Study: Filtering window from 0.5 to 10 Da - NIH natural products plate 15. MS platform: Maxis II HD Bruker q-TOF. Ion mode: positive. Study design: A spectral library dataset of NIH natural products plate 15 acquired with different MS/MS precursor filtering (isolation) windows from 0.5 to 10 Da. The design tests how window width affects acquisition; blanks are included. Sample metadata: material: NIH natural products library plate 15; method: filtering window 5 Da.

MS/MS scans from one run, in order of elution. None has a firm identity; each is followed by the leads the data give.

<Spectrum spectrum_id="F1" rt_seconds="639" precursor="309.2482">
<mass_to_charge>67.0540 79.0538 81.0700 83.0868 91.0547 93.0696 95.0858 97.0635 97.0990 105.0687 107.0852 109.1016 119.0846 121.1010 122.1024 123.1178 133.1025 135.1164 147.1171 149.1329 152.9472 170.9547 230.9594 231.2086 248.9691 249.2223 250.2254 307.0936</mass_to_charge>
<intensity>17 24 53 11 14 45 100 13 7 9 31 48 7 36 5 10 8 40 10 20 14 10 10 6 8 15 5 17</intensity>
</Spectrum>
By mass alone: 109.1016 C8H13+, 95.0858 C7H11+, 91.0547 C7H7+, 83.0868 C6H11+, 81.0700 C6H9+, 67.0540 C5H7+. No confident formula. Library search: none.

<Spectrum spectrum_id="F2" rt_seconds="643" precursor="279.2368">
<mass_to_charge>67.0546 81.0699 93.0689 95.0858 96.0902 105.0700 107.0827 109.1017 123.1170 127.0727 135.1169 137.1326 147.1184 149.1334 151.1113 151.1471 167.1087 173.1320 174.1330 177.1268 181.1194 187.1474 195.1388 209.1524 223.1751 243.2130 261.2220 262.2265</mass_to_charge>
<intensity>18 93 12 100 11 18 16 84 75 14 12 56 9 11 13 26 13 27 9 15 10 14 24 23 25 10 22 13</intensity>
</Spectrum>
By mass alone: 67.0546 C5H7+. No confident formula. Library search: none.

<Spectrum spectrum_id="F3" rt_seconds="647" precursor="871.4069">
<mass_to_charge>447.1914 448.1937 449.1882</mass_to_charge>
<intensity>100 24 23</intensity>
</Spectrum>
Ion formula probably C46H66Cl2NaO10+. Estimated probability 0.79.
Chance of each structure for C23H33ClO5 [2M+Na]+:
  Chlorocylindrocarpol, CC(=CCc1c(O)c(Cl)c(C)c(C=O)c1O)CCC=C(C)CCC(O)C(C)(C)O, p=0.30
  Cc1c(Cl)c(O)c(CC2C(C)(O)CCC3C(C)(C)C(O)CCC23C)c(O)c1C=O, p=0.09
  Cc1c(Cl)c(O)c(CCC(C)CCCC(C)C2CC(=O)C(C)(C)O2)c(O)c1C=O, p=0.06
  something else, p=0.55

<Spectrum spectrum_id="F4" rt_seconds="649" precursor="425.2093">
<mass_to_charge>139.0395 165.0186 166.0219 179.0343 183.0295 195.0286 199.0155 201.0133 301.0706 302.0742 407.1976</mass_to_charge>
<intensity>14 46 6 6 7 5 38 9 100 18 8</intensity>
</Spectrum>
Ion formula probably C23H34ClO5+. Some main peaks are unassigned, so the spectrum may be mixed.

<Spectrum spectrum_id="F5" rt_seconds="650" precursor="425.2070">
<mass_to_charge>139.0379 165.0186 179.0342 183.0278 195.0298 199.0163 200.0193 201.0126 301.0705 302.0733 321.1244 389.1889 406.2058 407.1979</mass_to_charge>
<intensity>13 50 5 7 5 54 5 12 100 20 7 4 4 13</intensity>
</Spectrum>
Ion formula probably C23H34ClO5+. Some main peaks are unassigned, so the spectrum may be mixed.

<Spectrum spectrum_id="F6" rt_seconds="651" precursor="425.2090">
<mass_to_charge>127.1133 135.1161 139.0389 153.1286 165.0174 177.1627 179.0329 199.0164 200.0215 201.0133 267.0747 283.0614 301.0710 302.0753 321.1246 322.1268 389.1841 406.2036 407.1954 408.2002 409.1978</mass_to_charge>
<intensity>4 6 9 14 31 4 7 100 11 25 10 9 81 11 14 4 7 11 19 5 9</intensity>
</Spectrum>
Ion formula probably C23H34ClO5+. Estimated probability 0.67.
Chance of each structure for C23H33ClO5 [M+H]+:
  Chlorocylindrocarpol, CC(=CCc1c(O)c(Cl)c(C)c(C=O)c1O)CCC=C(C)CCC(O)C(C)(C)O, p=0.38
  something else, p=0.62
Peak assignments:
  321.1246 C18H22ClO3+ loss of C5H12O2
  199.0164 C9H8ClO3+
  179.0329 C9H7O4+
  165.0174 C8H5O4+
  153.1286 C10H17O+
  139.0389 C7H7O3+
  135.1161 C10H15+
  127.1133 C8H15O+

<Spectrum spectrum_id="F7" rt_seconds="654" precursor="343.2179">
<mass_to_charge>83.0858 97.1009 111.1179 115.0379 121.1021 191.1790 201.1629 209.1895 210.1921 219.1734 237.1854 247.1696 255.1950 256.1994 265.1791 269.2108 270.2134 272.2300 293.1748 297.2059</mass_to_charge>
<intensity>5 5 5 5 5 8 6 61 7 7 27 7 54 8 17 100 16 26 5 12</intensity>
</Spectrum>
By mass alone: 121.1021 C9H13+, 97.1009 C7H13+. Tentative formulas, best first: C16H31N4O2S+ (83% of fragment height). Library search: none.

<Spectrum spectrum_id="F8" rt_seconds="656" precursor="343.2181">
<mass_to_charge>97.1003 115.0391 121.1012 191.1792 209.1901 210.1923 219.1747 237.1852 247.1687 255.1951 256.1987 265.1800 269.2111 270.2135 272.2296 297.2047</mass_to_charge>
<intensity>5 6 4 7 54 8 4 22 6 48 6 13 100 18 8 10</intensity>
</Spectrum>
By mass alone: 115.0391 C5H7O3+. Tentative formulas, best first: C16H31N4O2S+ (85% of fragment height). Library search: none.

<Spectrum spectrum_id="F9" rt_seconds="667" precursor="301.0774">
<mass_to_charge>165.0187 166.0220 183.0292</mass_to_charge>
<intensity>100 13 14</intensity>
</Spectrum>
Tentative formulas, best first: C10H13N4O7+ (82% of fragment height). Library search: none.

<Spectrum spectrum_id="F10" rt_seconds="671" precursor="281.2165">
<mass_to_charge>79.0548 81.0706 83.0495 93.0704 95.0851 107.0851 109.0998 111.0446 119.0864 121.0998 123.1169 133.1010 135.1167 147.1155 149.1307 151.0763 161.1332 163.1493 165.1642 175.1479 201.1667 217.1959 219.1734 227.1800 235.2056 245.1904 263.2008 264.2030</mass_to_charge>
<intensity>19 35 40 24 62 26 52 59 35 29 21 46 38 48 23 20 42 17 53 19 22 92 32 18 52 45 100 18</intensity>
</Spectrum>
By mass alone: 81.0706 C6H9+, 79.0548 C6H7+. No confident formula. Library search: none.

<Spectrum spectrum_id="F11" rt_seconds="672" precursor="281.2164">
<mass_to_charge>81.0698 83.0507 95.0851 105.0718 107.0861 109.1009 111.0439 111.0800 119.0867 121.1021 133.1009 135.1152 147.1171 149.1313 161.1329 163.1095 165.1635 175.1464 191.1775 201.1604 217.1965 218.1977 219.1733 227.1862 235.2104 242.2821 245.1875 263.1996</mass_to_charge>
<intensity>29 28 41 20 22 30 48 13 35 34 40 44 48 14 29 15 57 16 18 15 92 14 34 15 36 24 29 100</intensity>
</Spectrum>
Mass differences fit CH2O2 to 235.2104. By mass alone: 81.0698 C6H9+. No confident formula. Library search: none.

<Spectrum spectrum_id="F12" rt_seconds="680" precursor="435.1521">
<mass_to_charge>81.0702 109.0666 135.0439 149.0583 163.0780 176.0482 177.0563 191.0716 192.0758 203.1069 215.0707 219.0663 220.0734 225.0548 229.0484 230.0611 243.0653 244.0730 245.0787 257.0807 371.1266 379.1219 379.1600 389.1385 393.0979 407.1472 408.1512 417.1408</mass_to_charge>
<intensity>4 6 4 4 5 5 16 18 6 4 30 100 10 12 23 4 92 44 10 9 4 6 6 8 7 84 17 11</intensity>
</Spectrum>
Mass differences fit H2O to 417.1408. Tentative formulas, best first: C19H23N4O8+ (84% of fragment height). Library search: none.

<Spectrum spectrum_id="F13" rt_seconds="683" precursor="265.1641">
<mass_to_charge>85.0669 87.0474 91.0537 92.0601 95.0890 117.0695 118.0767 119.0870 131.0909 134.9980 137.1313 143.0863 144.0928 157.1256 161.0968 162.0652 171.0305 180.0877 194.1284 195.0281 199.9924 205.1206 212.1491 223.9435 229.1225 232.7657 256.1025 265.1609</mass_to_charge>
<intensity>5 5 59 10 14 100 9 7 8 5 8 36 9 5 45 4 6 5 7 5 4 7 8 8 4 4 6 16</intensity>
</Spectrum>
By mass alone: 119.0870 C9H11+. Tentative formulas, best first: C16H25OS+ (53% of fragment height); C12H25O6+ (53% of fragment height). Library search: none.

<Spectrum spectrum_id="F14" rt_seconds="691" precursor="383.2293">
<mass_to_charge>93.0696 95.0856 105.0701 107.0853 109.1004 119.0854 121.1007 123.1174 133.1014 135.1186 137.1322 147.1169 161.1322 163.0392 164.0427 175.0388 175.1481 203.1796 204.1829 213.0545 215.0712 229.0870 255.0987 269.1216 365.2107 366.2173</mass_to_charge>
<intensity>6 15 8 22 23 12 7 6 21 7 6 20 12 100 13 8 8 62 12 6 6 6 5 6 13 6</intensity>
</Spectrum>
By mass alone: 147.1169 C11H15+, 133.1014 C10H13+, 123.1174 C9H15+, 119.0854 C9H11+, 105.0701 C8H9+, 95.0856 C7H11+. No confident formula. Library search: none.

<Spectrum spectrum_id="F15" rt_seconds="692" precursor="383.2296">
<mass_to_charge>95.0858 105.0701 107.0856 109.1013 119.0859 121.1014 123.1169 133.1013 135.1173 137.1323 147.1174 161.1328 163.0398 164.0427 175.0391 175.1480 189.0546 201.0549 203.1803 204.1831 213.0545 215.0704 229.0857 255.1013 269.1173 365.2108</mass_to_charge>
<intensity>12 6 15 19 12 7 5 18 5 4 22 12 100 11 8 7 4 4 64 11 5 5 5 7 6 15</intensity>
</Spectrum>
By mass alone: 161.1328 C12H17+, 147.1174 C11H15+, 135.1173 C10H15+, 133.1013 C10H13+, 123.1169 C9H15+, 121.1014 C9H13+, 119.0859 C9H11+, 109.1013 C8H13+, 107.0856 C8H11+, 105.0701 C8H9+, 95.0858 C7H11+. No confident formula. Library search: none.

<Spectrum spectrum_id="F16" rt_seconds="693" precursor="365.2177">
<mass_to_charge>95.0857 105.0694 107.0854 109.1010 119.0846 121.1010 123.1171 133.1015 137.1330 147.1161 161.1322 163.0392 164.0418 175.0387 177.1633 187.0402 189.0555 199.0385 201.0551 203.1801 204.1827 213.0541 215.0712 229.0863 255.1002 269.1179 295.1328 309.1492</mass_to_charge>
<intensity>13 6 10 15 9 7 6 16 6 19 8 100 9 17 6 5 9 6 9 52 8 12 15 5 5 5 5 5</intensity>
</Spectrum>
By mass alone: 137.1330 C10H17+, 133.1015 C10H13+, 123.1171 C9H15+, 107.0854 C8H11+, 95.0857 C7H11+. No confident formula. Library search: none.

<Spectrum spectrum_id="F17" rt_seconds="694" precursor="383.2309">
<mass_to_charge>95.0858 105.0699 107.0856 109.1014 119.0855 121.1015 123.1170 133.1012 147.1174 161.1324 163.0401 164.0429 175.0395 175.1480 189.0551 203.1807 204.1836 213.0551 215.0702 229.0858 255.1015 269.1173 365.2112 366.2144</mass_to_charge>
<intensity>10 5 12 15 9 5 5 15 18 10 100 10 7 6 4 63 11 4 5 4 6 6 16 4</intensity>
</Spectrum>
By mass alone: 147.1174 C11H15+, 133.1012 C10H13+, 121.1015 C9H13+, 119.0855 C9H11+, 109.1014 C8H13+, 107.0856 C8H11+, 105.0699 C8H9+, 95.0858 C7H11+. No confident formula. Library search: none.

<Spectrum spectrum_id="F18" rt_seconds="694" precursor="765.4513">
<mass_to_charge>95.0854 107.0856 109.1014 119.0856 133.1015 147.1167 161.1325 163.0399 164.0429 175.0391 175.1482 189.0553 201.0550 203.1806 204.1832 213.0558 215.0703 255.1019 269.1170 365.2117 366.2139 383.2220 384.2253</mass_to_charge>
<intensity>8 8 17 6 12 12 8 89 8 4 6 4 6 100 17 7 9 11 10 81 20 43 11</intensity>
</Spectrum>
By mass alone: 161.1325 C12H17+, 133.1015 C10H13+, 119.0856 C9H11+, 109.1014 C8H13+, 107.0856 C8H11+, 95.0854 C7H11+. No confident formula. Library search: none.

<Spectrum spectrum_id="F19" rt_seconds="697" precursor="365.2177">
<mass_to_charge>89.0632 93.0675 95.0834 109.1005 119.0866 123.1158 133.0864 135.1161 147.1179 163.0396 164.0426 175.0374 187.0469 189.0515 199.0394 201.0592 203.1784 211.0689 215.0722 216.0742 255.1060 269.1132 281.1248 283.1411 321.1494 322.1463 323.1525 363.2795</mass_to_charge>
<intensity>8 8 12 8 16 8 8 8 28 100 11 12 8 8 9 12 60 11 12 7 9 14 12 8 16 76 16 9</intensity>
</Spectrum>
By mass alone: 147.1179 C11H15+, 119.0866 C9H11+. No confident formula. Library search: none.
